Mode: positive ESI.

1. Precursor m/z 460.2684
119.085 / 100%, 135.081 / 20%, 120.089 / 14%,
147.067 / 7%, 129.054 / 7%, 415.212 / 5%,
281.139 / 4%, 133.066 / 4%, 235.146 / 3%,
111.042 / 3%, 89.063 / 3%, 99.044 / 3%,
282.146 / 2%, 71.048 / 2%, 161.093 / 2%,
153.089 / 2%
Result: Ion formula probably C26H38NO6+. This scan alone may not settle the call. Estimated probability 0.83. It comes off at 19.4 min.
Annotated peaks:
  119.085 C9H11+
  129.054 C6H9O3+
  135.081 C9H11O+
  415.212 C24H31O6+ (loss of C2H7N)

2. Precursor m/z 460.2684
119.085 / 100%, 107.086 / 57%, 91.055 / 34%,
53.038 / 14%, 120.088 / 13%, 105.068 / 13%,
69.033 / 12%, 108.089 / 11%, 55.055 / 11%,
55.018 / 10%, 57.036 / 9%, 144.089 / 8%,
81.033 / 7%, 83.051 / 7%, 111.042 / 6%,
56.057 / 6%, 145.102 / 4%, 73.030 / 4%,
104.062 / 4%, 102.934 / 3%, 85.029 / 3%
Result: Ion formula probably C26H38NO6+. This scan alone may not settle the call. Estimated probability 0.83. It comes off at 19.4 min.
Annotated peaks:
  53.038 C4H5+
  55.018 C3H3O+
  55.055 C4H7+
  69.033 C4H5O+
  81.033 C5H5O+
  91.055 C7H7+
  107.086 C8H11+
  119.085 C9H11+
  145.102 C11H13+

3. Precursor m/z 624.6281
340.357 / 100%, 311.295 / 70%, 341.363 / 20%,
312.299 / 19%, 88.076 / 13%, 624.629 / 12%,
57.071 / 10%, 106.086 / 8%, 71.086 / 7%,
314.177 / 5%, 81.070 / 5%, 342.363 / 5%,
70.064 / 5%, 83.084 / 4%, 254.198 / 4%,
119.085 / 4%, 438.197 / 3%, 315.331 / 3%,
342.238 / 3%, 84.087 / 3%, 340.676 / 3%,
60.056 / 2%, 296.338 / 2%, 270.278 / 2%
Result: Tentatively 2-[2-hydroxyethyl(octadecyl)amino]ethyl octadecanoate, CCCCCCCCCCCCCCCCCCN(CCO)CCOC(=O)CCCCCCCCCCCCCCCCC or a related isomer (C40H81NO3, [M+H]+). Class: Fatty Acyls. Estimated probability 0.69. It comes off at 19.4 min.
Candidates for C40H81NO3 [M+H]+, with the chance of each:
  2-[2-hydroxyethyl(octadecyl)amino]ethyl octadecanoate, CCCCCCCCCCCCCCCCCCN(CCO)CCOC(=O)CCCCCCCCCCCCCCCCC, p=0.69
  none of these, p=0.31
Annotated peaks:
  57.071 C4H9+
  70.064 C4H8N+
  71.086 C5H11+
  81.070 C6H9+
  88.076 C4H10NO+
  106.086 C4H12NO2+
  311.295 C20H39O2+
  340.357 C22H46NO+
  624.629 C40H82NO3+ (precursor)

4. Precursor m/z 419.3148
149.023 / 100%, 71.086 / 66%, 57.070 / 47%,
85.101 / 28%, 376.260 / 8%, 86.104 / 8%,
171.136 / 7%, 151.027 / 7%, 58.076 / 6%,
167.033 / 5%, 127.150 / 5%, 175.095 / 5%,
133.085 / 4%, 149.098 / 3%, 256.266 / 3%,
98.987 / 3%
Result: Ion C26H43O4+, likely [M+H]+ of C26H42O4; structure open. This scan alone may not settle the call. Estimated probability 0.88. It comes off at 19.4 min.
Candidates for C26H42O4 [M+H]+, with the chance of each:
  Bis(3,5,5-trimethylhexyl) phthalate, CC(CCOC(=O)c1ccccc1C(=O)OCCC(C)CC(C)(C)C)CC(C)(C)C, p=0.12
  Diisononyl phthalate, CC(C)CCCCCCOC(=O)c1ccccc1C(=O)OCCCCCCC(C)C, p=0.11
  CC(C)CCCCCCCOC(=O)c1ccccc1C(=O)OCCCCCC(C)C, p=0.03
  none of these, p=0.74
Annotated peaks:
  57.070 C4H9+
  71.086 C5H11+
  85.101 C6H13+
  149.023 C8H5O3+
  167.033 C8H7O4+

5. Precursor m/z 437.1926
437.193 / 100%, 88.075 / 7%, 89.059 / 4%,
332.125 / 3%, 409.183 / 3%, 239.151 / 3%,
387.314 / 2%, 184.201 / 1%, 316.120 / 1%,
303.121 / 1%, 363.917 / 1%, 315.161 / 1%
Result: Ion formula probably C24H30NaO6+. This ion alone may not settle the call. It comes off at 19.5 min.

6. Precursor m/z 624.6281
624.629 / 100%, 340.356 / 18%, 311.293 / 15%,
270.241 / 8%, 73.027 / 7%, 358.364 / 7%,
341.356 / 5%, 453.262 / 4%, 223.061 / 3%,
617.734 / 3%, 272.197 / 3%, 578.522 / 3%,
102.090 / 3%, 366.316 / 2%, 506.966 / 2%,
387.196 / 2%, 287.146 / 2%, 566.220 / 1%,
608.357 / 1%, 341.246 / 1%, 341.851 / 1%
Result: Ion formula C40H82NO3+; adduct and structure open. This scan alone may not settle the call. It comes off at 19.5 min.

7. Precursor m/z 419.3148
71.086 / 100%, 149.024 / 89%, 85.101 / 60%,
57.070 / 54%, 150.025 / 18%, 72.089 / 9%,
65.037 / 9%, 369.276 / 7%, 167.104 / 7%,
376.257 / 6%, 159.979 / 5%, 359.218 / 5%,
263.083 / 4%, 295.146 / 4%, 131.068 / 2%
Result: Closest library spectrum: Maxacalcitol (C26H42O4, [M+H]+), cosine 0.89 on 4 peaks; too weak to name it. Candidate ion formulas, none certain: C26H43O4+ (52% of fragment height). If right, neutral C26H42O4, [M+H]+. Under C26H43O4+: assigned ions: 149.024 C8H5O3+, 85.101 C6H13+, 71.086 C5H11+, 57.070 C4H9+. It comes off at 19.5 min.

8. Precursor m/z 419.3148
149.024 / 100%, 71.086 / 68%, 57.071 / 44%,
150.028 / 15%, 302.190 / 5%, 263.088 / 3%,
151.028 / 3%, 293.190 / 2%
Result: Candidate ion formulas, none certain: C26H43O4+ (67% of fragment height). If right, neutral C26H42O4, [M+H]+. Under C26H43O4+: fragment formulas: 149.024 C8H5O3+, 71.086 C5H11+, 57.071 C4H9+. It comes off at 19.5 min.

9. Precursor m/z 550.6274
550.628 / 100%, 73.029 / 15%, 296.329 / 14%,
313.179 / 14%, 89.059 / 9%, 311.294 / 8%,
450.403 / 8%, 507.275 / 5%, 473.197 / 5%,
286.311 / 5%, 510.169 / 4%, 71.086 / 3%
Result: Ion formula probably C38H80N+. It comes off at 19.5 min.

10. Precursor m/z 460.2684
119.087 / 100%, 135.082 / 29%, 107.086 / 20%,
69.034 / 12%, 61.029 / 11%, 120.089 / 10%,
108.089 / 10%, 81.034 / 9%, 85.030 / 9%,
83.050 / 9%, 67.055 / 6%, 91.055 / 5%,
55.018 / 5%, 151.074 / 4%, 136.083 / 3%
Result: Ion formula probably C26H38NO6+. This scan alone may not settle the call. Estimated probability 0.83. It comes off at 19.5 min.
Annotated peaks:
  55.018 C3H3O+
  61.029 C2H5O2+
  67.055 C5H7+
  69.034 C4H5O+
  81.034 C5H5O+
  83.050 C5H7O+
  91.055 C7H7+
  107.086 C8H11+
  119.087 C9H11+
  135.082 C9H11O+

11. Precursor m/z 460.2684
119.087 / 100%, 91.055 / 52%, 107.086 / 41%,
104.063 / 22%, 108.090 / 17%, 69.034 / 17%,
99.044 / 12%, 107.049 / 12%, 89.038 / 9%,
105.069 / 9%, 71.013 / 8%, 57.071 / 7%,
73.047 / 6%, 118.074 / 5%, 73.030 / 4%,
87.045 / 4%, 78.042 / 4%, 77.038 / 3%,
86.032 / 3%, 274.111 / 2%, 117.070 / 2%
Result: Ion formula probably C26H38NO6+. This scan alone may not settle the call. Estimated probability 0.77. It comes off at 19.5 min.
Annotated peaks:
  69.034 C4H5O+
  71.013 C3H3O2+
  87.045 C4H7O2+
  89.038 C7H5+
  91.055 C7H7+
  99.044 C5H7O2+
  104.063 C8H8+•
  107.049 C7H7O+
  107.086 C8H11+
  119.087 C9H11+

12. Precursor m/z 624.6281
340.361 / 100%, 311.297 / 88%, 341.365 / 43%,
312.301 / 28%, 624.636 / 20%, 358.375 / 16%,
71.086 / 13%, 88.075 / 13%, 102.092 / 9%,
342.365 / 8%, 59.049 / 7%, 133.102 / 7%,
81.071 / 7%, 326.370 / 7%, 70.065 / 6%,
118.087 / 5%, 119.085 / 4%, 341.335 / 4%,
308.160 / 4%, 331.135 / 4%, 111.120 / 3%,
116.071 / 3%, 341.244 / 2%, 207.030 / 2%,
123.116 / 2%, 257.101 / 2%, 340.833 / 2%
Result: Ion formula C40H82NO3+; adduct and structure open. This scan alone may not settle the call. It comes off at 19.5 min.

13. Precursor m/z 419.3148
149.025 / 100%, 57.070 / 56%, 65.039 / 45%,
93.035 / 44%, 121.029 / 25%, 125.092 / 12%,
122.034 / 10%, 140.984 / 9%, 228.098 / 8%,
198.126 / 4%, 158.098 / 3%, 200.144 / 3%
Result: Ion C26H43O4+, likely [M+H]+ of C26H42O4; structure open. This scan alone may not settle the call. Estimated probability 0.83. It comes off at 19.5 min.
Candidates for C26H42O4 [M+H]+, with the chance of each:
  Diisononyl phthalate, CC(C)CCCCCCOC(=O)c1ccccc1C(=O)OCCCCCCC(C)C, p=0.19
  CC(C)CCCCCCCCOC(=O)c1ccccc1C(=O)OCCCCC(C)C, p=0.06
  Octyl decyl phthalate, CCCCCCCCCCOC(=O)c1ccccc1C(=O)OCCCCCCCC, p=0.04
  CC(C)CCCCCCCOC(=O)c1ccccc1C(=O)OCCCCCC(C)C, p=0.03
  none of these, p=0.68
Annotated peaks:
  57.070 C4H9+
  65.039 C5H5+
  93.035 C6H5O+
  121.029 C7H5O2+

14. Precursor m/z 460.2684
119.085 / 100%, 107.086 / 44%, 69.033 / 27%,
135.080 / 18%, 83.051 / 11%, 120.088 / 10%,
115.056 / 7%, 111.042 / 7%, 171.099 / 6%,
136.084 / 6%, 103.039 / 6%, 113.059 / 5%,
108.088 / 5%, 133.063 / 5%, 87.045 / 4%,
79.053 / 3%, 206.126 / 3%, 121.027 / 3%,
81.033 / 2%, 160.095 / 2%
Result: Ion formula probably C27H34N5O2+. This scan alone may not settle the call. Estimated probability 0.75. It comes off at 19.5 min.
Annotated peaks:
  69.033 C4H5O+
  107.086 C8H11+
  113.059 C6H9O2+
  119.085 C9H11+
  135.080 C9H11O+

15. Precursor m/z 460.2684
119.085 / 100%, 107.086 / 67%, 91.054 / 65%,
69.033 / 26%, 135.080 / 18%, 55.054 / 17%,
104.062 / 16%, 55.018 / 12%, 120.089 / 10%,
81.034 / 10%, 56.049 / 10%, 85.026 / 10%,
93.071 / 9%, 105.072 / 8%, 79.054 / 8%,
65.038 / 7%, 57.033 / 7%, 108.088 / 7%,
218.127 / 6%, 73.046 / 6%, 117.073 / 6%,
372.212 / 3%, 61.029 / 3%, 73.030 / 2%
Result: Ion formula probably C27H34N5O2+. This scan alone may not settle the call. Estimated probability 0.68. It comes off at 19.5 min.
Annotated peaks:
  55.018 C3H3O+
  55.054 C4H7+
  56.049 C3H6N+
  57.033 C3H5O+
  65.038 C5H5+
  69.033 C4H5O+
  79.054 C6H7+
  81.034 C5H5O+
  91.054 C7H7+
  93.071 C7H9+
  104.062 C8H8+•
  107.086 C8H11+
  119.085 C9H11+
  135.080 C9H11O+

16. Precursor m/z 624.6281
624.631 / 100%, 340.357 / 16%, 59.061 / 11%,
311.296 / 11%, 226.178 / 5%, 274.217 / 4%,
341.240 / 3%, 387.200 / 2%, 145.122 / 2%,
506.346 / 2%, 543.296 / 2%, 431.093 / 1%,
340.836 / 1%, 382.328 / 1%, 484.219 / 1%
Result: Ion formula probably C40H82NO3+. It comes off at 19.5 min.

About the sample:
Source: Tolypocladium inflatum
Acquired on: 6545 Q-TOF LC/MS
Preparation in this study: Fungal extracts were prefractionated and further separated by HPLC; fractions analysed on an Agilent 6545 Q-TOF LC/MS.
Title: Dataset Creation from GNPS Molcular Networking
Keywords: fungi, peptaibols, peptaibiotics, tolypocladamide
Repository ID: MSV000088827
